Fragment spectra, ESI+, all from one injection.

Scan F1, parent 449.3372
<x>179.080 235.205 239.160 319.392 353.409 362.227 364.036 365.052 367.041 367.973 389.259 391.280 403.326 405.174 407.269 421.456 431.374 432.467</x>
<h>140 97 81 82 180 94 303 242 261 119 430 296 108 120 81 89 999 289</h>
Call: Ion formula probably C26H45N2O4+. This scan alone may not settle the call. Much of the strong signal is not assigned to this ion. Eluted at 23.1 min.

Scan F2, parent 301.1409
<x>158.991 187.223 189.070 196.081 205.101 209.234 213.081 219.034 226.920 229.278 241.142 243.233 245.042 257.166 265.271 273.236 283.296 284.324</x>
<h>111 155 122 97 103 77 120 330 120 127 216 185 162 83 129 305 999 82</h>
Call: The ion is C16H22NaO4+. This ion alone may not settle the call. Much of the strong signal is not assigned to this ion. Eluted at 20.6 min.

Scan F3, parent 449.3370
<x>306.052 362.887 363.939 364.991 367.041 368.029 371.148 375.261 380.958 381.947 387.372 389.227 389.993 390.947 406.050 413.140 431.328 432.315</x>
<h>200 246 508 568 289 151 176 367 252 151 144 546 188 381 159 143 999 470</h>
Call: The ion is C26H45N2O4+. Much of the strong signal is not assigned to this ion. Eluted at 24.0 min.

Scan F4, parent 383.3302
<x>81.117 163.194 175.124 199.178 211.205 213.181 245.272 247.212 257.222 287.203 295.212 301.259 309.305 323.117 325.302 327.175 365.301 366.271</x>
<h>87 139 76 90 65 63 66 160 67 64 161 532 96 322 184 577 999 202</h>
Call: Ion formula probably C27H43O+. This scan alone may not settle the call. Much of the strong signal is not assigned to this ion. Eluted at 23.0 min.

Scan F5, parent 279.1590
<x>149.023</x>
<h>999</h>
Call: Ion C16H23O4+, likely [M+H]+ of C16H22O4; structure open. Class: Benzene and substituted derivatives. (p = 0.80). Eluted at 21.6 min.
Possible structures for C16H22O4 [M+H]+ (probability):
Dibutyl phthalate, CCCCOC(=O)c1ccccc1C(=O)OCCCC: 0.30
Diisobutyl phthalate, CC(C)COC(=O)c1ccccc1C(=O)OCC(C)C: 0.08
Octyl hydrogen phthalate, CCCCCCCCOC(=O)c1ccccc1C(=O)O: 0.06
none of these: 0.56
Fragment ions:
149.023: C8H5O3+

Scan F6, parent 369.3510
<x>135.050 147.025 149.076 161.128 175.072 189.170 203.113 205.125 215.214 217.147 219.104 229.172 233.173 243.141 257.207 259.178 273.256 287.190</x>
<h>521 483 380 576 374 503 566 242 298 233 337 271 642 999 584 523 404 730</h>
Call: The ion is C27H45+. This scan alone may not settle the call. Much of the strong signal is not assigned to this ion. Eluted at 22.7 min.

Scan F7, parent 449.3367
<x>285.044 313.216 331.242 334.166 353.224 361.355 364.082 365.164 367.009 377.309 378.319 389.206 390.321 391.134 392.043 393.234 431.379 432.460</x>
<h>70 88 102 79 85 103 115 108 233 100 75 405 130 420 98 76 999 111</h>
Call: Ion formula probably C26H45N2O4+. This scan alone may not settle the call. Much of the strong signal is not assigned to this ion. Eluted at 26.5 min.

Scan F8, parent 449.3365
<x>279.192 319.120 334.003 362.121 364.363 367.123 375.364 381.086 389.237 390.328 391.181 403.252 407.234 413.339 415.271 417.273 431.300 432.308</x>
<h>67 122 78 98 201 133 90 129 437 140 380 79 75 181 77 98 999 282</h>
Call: Ion formula probably C26H45N2O4+. This scan alone may not settle the call. Eluted at 27.5 min.

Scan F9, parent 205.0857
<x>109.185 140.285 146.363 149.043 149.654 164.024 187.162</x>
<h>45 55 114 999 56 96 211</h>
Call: Ion formula probably C12H13O3+. Much of the strong signal is not assigned to this ion. Eluted at 26.4 min.

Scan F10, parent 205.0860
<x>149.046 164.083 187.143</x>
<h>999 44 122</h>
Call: Ion formula probably C12H13O3+. This scan alone may not settle the call. Much of the strong signal is not assigned to this ion. Eluted at 21.9 min.

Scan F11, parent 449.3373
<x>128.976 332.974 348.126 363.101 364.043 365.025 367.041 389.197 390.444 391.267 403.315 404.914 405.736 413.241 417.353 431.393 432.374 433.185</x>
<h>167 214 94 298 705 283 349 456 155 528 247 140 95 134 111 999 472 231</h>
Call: Ion formula probably C26H45N2O4+. This scan alone may not settle the call. Much of the strong signal is not assigned to this ion. Eluted at 20.4 min.

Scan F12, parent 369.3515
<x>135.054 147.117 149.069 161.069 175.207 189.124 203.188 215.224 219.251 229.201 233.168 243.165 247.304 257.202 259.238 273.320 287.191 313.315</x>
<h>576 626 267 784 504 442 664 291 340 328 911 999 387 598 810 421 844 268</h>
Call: The ion is C27H45+. This scan alone may not settle the call. Much of the strong signal is not assigned to this ion. Eluted at 20.3 min.

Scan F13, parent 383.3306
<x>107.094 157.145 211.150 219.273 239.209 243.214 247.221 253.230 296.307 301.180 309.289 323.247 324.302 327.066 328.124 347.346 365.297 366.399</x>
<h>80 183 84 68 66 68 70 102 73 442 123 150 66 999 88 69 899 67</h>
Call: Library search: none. No formula scored well. Small ions: 157.145 C7H17N4+. Eluted at 21.7 min.

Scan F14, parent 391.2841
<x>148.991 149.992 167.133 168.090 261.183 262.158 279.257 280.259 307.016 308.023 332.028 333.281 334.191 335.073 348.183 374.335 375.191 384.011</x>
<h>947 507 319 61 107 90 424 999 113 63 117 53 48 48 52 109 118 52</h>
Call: Ion formula probably C24H39O4+. This scan alone may not settle the call. Much of the strong signal is not assigned to this ion. Eluted at 23.3 min.

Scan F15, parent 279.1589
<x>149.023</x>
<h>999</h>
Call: Ion C16H23O4+, likely [M+H]+ of C16H22O4; structure open. (p = 0.98). Eluted at 22.3 min.
Possible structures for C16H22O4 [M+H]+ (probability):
Dibutyl phthalate, CCCCOC(=O)c1ccccc1C(=O)OCCCC: 0.30
Diisobutyl phthalate, CC(C)COC(=O)c1ccccc1C(=O)OCC(C)C: 0.11
MEHP, CCCCC(CC)COC(=O)c1ccccc1C(=O)O: 0.07
Octyl hydrogen phthalate, CCCCCCCCOC(=O)c1ccccc1C(=O)O: 0.05
none of these: 0.47
Fragment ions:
149.023: C8H5O3+

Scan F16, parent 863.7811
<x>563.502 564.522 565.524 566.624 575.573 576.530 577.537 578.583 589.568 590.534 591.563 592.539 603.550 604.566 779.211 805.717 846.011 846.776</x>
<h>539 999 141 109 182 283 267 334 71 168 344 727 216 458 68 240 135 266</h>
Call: Ion formula probably C53H103N2O6+. This ion alone may not settle the call. (p = 0.53). Eluted at 27.8 min.
Fragment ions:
563.502: C36H67O4+
566.624: C38H80NO+
589.568: C38H73N2O2+
590.534: C34H72NO6+
604.566: C39H74NO3+
805.717: C50H95NO6+•
846.776: C53H102N2O5+•

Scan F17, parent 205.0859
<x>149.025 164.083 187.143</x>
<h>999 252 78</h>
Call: Ion formula probably C12H13O3+. Eluted at 22.2 min.

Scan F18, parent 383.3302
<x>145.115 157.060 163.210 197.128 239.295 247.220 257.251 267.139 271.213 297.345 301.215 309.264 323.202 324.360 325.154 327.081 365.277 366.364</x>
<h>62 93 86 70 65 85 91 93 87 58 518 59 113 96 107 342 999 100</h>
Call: Ion formula probably C27H43O+. This scan alone may not settle the call. Much of the strong signal is not assigned to this ion. Eluted at 24.1 min.

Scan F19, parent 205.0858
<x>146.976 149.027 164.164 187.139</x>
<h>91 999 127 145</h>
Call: Ion formula probably C12H13O3+. Much of the strong signal is not assigned to this ion. Eluted at 22.9 min.

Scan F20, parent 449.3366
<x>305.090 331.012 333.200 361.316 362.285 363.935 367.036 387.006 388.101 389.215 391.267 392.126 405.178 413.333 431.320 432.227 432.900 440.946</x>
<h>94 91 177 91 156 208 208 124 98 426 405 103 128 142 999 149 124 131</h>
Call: Ion formula probably C26H45N2O4+. This scan alone may not settle the call. Much of the strong signal is not assigned to this ion. Eluted at 28.1 min.

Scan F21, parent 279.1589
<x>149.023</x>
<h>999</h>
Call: Ion C16H23O4+, likely [M+H]+ of C16H22O4; structure open. Class: Benzene and substituted derivatives. (p = 0.97). Eluted at 20.4 min.
Possible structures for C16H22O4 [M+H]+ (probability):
Dibutyl phthalate, CCCCOC(=O)c1ccccc1C(=O)OCCCC: 0.30
Diisobutyl phthalate, CC(C)COC(=O)c1ccccc1C(=O)OCC(C)C: 0.11
MEHP, CCCCC(CC)COC(=O)c1ccccc1C(=O)O: 0.07
Octyl hydrogen phthalate, CCCCCCCCOC(=O)c1ccccc1C(=O)O: 0.05
none of these: 0.47
Fragment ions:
149.023: C8H5O3+

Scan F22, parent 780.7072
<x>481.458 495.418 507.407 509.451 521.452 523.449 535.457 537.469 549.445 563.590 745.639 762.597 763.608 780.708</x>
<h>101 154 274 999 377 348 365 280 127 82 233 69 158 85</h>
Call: Ion formula probably C48H94NO6+. Much of the strong signal is not assigned to this ion. Eluted at 27.1 min.

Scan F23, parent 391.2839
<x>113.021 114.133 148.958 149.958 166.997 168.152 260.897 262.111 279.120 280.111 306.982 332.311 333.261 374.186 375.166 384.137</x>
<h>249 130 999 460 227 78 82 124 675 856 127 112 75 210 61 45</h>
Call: Ion formula probably C24H39O4+. This scan alone may not settle the call. Much of the strong signal is not assigned to this ion. Eluted at 20.9 min.

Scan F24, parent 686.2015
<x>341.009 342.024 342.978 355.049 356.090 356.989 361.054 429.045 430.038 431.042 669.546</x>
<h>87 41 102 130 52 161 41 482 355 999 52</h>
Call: Likely siloxane background ion. This scan alone may not settle the call. (p = 0.93). Eluted at 21.8 min.

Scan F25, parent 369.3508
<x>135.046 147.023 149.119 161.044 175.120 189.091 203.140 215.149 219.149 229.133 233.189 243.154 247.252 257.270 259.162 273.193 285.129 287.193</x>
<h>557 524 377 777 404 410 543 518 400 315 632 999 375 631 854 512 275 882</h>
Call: The ion is C27H45+. This scan alone may not settle the call. Much of the strong signal is not assigned to this ion. Eluted at 24.4 min.

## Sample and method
Mass spectrometer: LTQ Velos ETD
This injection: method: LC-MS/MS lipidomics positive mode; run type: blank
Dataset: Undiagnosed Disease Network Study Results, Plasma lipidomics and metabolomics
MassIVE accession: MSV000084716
